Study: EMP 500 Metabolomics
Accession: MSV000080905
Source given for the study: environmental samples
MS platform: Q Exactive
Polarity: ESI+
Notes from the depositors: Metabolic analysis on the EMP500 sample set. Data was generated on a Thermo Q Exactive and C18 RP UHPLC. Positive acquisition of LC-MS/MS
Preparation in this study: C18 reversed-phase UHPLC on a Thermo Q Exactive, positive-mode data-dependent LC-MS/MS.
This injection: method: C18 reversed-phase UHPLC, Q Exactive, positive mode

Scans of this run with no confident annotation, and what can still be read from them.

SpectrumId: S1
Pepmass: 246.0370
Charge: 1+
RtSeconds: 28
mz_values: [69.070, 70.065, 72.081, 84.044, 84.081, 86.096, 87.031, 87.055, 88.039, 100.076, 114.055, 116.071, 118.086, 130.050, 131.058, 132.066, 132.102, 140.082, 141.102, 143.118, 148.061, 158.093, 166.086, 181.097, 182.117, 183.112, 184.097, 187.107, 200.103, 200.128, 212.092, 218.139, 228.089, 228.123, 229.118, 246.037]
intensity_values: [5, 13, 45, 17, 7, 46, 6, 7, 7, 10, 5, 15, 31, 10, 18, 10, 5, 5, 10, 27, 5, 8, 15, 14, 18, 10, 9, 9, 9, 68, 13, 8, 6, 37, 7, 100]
The ion is C10H9NNaO5+. This ion alone may not settle the call. Some main peaks are unassigned, so the spectrum may be mixed.

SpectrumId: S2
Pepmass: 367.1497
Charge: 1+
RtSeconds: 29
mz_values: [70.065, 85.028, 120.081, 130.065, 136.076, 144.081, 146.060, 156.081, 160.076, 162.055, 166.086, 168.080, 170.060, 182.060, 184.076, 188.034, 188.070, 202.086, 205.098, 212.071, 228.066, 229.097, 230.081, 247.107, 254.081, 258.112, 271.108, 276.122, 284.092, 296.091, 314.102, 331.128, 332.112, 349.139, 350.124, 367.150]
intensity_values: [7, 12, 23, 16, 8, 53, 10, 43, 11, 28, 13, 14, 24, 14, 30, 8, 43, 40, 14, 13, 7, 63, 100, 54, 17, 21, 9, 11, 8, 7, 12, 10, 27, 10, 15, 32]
Precursor loses NH3 to 350.124, H2O to 349.139, H2O + NH3 to 332.112, C6H10O5 to 205.098. Candidate ion formulas, none certain: C17H23N2O7+ (score 0.87, explains 100%). Top candidate: [M+H]+ of C17H22N2O7. Under C17H23N2O7+: fragments: 350.124 C17H20NO7+, 349.139 C17H21N2O6+, 332.112 C17H18NO6+, 331.128 C17H19N2O5+, 314.102 C17H16NO5+, 296.091 C17H14NO4+, 284.092 C16H14NO4+, 276.122 C15H18NO4+, 271.108 C15H15N2O3+, 258.112 C15H16NO3+, 254.081 C15H12NO3+, 247.107 C13H15N2O3+, 230.081 C13H12NO3+, 229.097 C13H13N2O2+, 205.098 C11H13N2O2+, 202.086 C12H12NO2+, 188.070 C11H10NO2+, 188.034 C10H6NO3+, 184.076 C12H10NO+, 182.060 C12H8NO+, 170.060 C11H8NO+, 168.080 C12H10N+, 166.086 C9H12NO2+, 162.055 C9H8NO2+, 160.076 C10H10NO+, 156.081 C11H10N+, 146.060 C9H8NO+, 144.081 C10H10N+, 136.076 C8H10NO+, 130.065 C9H8N+, 120.081 C8H10N+, 85.028 C4H5O2+, 70.065 C4H8N+. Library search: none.

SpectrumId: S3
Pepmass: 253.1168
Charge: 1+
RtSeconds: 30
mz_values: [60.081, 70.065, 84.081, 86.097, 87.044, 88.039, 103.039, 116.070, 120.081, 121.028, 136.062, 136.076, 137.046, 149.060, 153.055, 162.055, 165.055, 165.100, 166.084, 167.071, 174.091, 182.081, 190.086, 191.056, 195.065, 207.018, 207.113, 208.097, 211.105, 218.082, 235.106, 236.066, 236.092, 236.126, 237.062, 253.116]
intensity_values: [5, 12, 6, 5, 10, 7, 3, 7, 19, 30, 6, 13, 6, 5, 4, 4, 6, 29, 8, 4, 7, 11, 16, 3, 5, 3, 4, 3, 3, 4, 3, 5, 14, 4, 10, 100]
Ion formula probably C10H18N2NaO4+. This ion alone may not settle the call.
Annotated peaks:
  253.116 = C10H18N2NaO4+ (precursor)
  235.106 = C10H16N2NaO3+ (loss of H2O)
  211.105 = C8H16N2NaO3+ (loss of C2H2O)
  182.081 = C9H12NO3+ (loss of CH6NNaO)
  167.071 = C9H11O3+ (loss of CH7N2NaO)
  166.084 = C7H13NNaO2+ (loss of C3H5NO2)
  165.100 = C7H14N2NaO+ (loss of C3H4O3)
  165.055 = C9H9O3+ (loss of CH9N2NaO)
  162.055 = C9H8NO2+ (loss of CH10NNaO2)
  153.055 = C8H9O3+
  149.060 = C9H9O2+
  136.076 = C8H10NO+
  121.028 = C7H5O2+
  120.081 = C8H10N+
  116.070 = C5H10NO2+
  103.039 = C4H7O3+
  88.039 = C3H6NO2+
  87.044 = C4H7O2+
  86.097 = C5H12N+
  84.081 = C5H10N+
  70.065 = C4H8N+
  60.081 = C3H10N+

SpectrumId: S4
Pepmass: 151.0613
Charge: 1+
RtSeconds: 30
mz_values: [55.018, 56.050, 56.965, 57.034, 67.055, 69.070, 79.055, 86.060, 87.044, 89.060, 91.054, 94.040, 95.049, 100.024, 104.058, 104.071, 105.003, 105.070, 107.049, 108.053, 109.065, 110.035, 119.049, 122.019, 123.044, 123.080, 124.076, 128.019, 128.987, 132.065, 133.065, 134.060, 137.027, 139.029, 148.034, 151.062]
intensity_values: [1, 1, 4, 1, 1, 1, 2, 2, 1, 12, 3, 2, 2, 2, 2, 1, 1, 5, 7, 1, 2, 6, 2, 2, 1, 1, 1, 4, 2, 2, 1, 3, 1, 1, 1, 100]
Ion formula probably C6H7N4O+. The call may need more than this one scan.

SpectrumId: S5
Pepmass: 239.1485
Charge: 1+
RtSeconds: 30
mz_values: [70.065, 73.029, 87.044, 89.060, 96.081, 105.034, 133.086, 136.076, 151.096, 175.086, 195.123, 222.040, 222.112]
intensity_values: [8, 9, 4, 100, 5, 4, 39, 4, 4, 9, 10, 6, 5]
[M+H]+ of C10H22O6; a weak lead is pentaethylene glycol, OCCOCCOCCOCCOCCO or something close to it.
Chance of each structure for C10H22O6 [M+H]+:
  pentaethylene glycol, OCCOCCOCCOCCOCCO 0.45
  2-[2-[1-[2-(2-hydroxyethoxy)ethoxy]ethoxy]ethoxy]ethanol, CC(OCCOCCO)OCCOCCO 0.04
  none of these 0.51
Annotated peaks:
  195.123 = C8H19O5+ (loss of C2H4O)
  151.096 = C6H15O4+ (loss of C4H8O2)
  133.086 = C6H13O3+
  105.034 = C7H5O+
  89.060 = C4H9O2+
  87.044 = C4H7O2+
  73.029 = C3H5O2+

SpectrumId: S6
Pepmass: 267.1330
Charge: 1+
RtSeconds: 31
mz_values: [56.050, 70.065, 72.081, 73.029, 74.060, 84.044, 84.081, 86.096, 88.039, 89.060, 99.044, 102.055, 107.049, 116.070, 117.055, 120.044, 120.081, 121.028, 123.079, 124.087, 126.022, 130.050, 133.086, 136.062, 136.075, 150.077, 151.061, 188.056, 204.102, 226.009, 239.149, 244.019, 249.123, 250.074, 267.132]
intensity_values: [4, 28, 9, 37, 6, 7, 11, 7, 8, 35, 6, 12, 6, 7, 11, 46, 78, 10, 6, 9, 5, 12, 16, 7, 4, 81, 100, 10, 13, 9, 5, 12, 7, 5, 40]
C13H19N2O4+; most likely C13H18N2O4 as [M+H]+. No structure assigned. Likely class: Carboxylic acids and derivatives. This scan alone may not settle the call.
Annotated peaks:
  267.132 = C13H19N2O4+ (precursor)
  249.123 = C13H17N2O3+ (loss of H2O)
  204.102 = C12H14NO2+ (loss of CH5NO2)
  136.075 = C8H10NO+
  133.086 = C6H13O3+
  130.050 = C5H8NO3+
  121.028 = C7H5O2+
  120.081 = C8H10N+
  120.044 = C7H6NO+
  117.055 = C5H9O3+
  116.070 = C5H10NO2+
  107.049 = C7H7O+
  102.055 = C4H8NO2+
  99.044 = C5H7O2+
  89.060 = C4H9O2+
  88.039 = C3H6NO2+
  86.096 = C5H12N+
  84.081 = C5H10N+
  84.044 = C4H6NO+
  74.060 = C3H8NO+
  73.029 = C3H5O2+
  72.081 = C4H10N+
  70.065 = C4H8N+
  56.050 = C3H6N+

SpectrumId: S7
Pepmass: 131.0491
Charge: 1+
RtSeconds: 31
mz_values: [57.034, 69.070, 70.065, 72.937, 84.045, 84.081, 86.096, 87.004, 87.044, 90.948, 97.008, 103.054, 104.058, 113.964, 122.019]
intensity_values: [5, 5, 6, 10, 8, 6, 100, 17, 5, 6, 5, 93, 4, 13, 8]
Precursor loses CO to 103.054. Fragments with one fitting formula: 103.054 C8H7+, 84.081 C5H10N+, 70.065 C4H8N+, 69.070 C5H9+. No formula scored well. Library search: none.

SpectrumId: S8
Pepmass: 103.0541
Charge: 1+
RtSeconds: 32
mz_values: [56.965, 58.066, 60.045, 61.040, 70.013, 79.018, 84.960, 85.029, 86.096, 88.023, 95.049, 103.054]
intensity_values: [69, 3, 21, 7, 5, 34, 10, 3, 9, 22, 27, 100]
No formula scored well. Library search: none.

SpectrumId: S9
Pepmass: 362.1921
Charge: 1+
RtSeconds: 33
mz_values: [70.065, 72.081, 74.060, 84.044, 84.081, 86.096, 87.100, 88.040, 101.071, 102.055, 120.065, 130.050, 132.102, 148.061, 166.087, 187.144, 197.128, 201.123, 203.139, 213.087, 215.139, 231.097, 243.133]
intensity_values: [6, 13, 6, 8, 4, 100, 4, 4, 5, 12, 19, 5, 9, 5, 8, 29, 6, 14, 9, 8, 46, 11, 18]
[M+H]+ of C15H27N3O7; a weak lead is Leu-Thr-Glu, CC(C)CC(N)C(=O)NC(C(=O)NC(CCC(=O)O)C(=O)O)C(C)O or something close to it.
Chance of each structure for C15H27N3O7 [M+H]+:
  Leu-Glu-Thr, CC(C)CC(N)C(=O)NC(CCC(=O)O)C(=O)NC(C(=O)O)C(C)O 0.09
  Ile-Glu-Thr, CCC(C)C(N)C(=O)NC(CCC(=O)O)C(=O)NC(C(=O)O)C(C)O 0.05
  Leu-Thr-Glu, CC(C)CC(N)C(=O)NC(C(=O)NC(CCC(=O)O)C(=O)O)C(C)O 0.04
  none of these 0.82
Annotated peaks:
  243.133 = C11H19N2O4+
  231.097 = C9H15N2O5+
  215.139 = C10H19N2O3+
  213.087 = C9H13N2O4+
  203.139 = C9H19N2O3+
  201.123 = C9H17N2O3+
  197.128 = C10H17N2O2+
  187.144 = C9H19N2O2+
  166.087 = C9H12NO2+
  148.061 = C5H10NO4+
  132.102 = C6H14NO2+
  130.050 = C5H8NO3+
  120.065 = C4H10NO3+
  102.055 = C4H8NO2+
  101.071 = C4H9N2O+
  88.040 = C3H6NO2+
  86.096 = C5H12N+
  84.081 = C5H10N+
  84.044 = C4H6NO+
  74.060 = C3H8NO+
  72.081 = C4H10N+
  70.065 = C4H8N+

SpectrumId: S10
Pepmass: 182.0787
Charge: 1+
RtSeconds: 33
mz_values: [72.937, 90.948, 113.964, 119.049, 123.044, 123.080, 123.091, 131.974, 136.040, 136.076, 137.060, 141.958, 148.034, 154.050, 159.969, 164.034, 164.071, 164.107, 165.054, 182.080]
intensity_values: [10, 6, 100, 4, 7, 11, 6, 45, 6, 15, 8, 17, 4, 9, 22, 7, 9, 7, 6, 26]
The ion is C7H13NNaO3+. This ion alone may not settle the call. Some main peaks are unassigned, so the spectrum may be mixed.

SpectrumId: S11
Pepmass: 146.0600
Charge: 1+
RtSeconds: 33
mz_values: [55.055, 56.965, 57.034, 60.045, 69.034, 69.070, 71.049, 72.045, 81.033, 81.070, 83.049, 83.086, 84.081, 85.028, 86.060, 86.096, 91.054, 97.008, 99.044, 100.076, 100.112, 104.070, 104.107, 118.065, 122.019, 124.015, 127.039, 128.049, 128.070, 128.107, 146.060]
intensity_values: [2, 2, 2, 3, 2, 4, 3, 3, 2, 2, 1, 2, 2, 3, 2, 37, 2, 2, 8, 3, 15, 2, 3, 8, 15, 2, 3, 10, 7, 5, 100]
Ion formula probably C9H8NO+.

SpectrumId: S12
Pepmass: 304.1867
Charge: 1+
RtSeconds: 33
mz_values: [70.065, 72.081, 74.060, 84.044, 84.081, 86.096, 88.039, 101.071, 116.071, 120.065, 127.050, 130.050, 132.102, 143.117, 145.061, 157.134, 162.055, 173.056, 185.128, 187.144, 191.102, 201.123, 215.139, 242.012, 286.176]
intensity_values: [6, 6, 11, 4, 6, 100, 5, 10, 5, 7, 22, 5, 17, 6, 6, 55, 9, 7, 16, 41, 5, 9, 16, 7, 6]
C13H26N3O5+; most likely C13H25N3O5 as [M+H]+. No structure assigned. Likely class: Polypeptides.
Chance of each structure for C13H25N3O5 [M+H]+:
  Ile-Ala-Thr, CCC(C)C(N)C(=O)NC(C)C(=O)NC(C(=O)O)C(C)O 0.23
  Ile-Thr-Ala, CCC(C)C(N)C(=O)NC(C(=O)NC(C)C(=O)O)C(C)O 0.04
  none of these 0.73
Annotated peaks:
  286.176 = C13H24N3O4+ (loss of H2O)
  215.139 = C10H19N2O3+ (loss of C3H7NO2)
  201.123 = C9H17N2O3+
  191.102 = C7H15N2O4+
  187.144 = C9H19N2O2+
  185.128 = C9H17N2O2+
  173.056 = C6H9N2O4+
  162.055 = C9H8NO2+
  157.134 = C8H17N2O+
  145.061 = C5H9N2O3+
  143.117 = C7H15N2O+
  132.102 = C6H14NO2+
  130.050 = C5H8NO3+
  127.050 = C5H7N2O2+
  120.065 = C4H10NO3+
  116.071 = C5H10NO2+
  101.071 = C4H9N2O+
  88.039 = C3H6NO2+
  86.096 = C5H12N+
  84.081 = C5H10N+
  84.044 = C4H6NO+
  74.060 = C3H8NO+
  72.081 = C4H10N+
  70.065 = C4H8N+

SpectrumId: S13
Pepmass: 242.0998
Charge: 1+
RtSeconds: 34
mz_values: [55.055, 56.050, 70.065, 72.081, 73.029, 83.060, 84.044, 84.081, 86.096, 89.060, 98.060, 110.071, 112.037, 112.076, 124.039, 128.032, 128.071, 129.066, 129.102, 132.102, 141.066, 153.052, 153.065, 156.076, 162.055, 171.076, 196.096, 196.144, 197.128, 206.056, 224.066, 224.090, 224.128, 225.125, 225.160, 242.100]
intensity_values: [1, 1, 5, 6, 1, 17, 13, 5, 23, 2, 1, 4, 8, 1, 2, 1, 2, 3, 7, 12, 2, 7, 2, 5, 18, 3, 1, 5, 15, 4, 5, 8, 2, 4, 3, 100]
[M+Na]+ of C9H17NO5, probably pantothenic acid, CC(C)(CO)C(O)C(=O)NCCC(=O)O.
Chance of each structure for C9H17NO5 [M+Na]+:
  pantothenic acid, CC(C)(CO)C(O)C(=O)NCCC(=O)O 0.72
  none of these 0.28
Annotated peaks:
  242.100 = C9H17NNaO5+ (precursor)
  224.090 = C9H15NNaO4+ (loss of H2O)
  153.052 = C6H10NaO3+ (loss of C3H7NO2)
  132.102 = C6H14NO2+
  128.071 = C6H10NO2+
  128.032 = C3H7NNaO3+
  124.039 = C6H6NO2+
  112.037 = C3H7NNaO2+
  98.060 = C5H8NO+
  89.060 = C4H9O2+
  86.096 = C5H12N+
  84.081 = C5H10N+
  84.044 = C4H6NO+
  73.029 = C3H5O2+
  72.081 = C4H10N+
  70.065 = C4H8N+
  56.050 = C3H6N+
  55.055 = C4H7+

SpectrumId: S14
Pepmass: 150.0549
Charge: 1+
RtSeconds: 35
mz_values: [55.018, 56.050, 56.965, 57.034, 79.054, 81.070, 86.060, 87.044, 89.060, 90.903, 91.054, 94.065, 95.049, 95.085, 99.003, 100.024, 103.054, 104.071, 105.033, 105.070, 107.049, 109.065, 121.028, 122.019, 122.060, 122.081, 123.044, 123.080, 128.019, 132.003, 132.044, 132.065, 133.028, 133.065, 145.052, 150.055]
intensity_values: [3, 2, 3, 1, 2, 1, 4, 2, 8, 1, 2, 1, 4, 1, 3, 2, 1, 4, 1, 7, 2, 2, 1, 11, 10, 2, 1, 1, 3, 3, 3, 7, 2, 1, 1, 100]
Ion formula probably C8H8NO2+.

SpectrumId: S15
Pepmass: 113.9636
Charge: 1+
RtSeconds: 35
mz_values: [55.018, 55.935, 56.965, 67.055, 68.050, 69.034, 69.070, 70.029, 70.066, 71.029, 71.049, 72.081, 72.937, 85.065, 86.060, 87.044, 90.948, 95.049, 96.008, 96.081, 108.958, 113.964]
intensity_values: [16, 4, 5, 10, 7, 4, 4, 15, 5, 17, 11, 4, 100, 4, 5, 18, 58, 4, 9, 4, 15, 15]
Likely iron adduct ion: FeC2H4NO+.

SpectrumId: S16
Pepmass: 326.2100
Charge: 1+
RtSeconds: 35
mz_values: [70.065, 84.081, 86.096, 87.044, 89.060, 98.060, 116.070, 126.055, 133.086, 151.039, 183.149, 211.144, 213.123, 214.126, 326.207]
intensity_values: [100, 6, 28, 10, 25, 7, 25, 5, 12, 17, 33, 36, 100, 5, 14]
Fragments with one fitting formula: 116.070 C5H10NO2+, 89.060 C4H9O2+, 87.044 C4H7O2+, 86.096 C5H12N+, 84.081 C5H10N+, 70.065 C4H8N+. Often a marker: 89.060 (polyethylene glycol unit), 86.096 (leucine or isoleucine immonium), 70.065 (proline immonium); isomers are possible. No formula scored well. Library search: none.
